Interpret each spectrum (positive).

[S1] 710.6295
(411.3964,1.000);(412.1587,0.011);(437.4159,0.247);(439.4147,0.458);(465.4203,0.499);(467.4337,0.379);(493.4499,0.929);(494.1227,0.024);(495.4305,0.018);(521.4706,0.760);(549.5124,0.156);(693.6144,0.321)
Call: Composition C43H84NO6+; not identified further. This scan alone may not settle the call. RT 25.3 min.

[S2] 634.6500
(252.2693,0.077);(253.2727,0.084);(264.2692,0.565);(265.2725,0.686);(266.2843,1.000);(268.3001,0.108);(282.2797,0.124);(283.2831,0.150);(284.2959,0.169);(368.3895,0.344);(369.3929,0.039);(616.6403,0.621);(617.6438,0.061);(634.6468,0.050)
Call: Ion formula probably C42H84NO2+. RT 25.3 min.
Chance of each structure for C42H83NO2 [M+H]+: 12% N-[(E,2S,3R)-3-hydroxyoctadec-4-en-2-yl]tetracosanamide, CCCCCCCCCCCCCC=CC(O)C(C)NC(=O)CCCCCCCCCCCCCCCCCCCCCCC; 5% CCCCCCCCCCCCCC=CC(O)CCNC(=O)CCCCCCCCCCCCCCCCCCCCCCC (in silico); 3% CCCCCCCCCCCCCC=CCC(CO)NC(=O)CCCCCCCCCCCCCCCCCCCCCCC (in silico); 80% none of these
Assigned peaks: 252.2693 C17H34N+; 264.2692 C18H34N+; 266.2843 C18H36N+; 268.3001 C18H38N+; 282.2797 C18H36NO+; 284.2959 C18H38NO+; 368.3895 C24H50NO+; 616.6403 C42H82NO+; 634.6468 precursor

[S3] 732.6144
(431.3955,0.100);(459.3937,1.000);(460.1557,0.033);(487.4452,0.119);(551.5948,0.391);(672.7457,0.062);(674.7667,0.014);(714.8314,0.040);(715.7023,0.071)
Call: Composition C45H82NO6+; not identified further. This scan alone may not settle the call. RT 25.3 min.

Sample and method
Organism or sample type: Homo sapiens
MS platform: LTQ Velos ETD
Clinical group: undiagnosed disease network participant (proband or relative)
Material: blood plasma
Method: LC-MS/MS lipidomics positive mode
Project: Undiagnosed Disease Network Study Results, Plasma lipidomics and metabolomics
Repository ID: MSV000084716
